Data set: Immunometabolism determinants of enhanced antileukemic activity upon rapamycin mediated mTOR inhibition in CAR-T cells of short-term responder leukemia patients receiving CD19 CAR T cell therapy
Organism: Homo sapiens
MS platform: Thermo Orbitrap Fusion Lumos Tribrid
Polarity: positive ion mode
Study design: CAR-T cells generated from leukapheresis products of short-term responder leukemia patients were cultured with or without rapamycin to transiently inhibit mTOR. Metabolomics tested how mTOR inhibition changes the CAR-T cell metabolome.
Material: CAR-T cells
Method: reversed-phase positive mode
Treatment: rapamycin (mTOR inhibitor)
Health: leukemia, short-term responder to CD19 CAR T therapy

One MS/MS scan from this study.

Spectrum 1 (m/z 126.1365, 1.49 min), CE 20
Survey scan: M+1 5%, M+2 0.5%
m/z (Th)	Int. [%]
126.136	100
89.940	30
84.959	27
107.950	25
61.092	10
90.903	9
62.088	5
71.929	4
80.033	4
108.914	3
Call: Formula: undetermined. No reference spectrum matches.
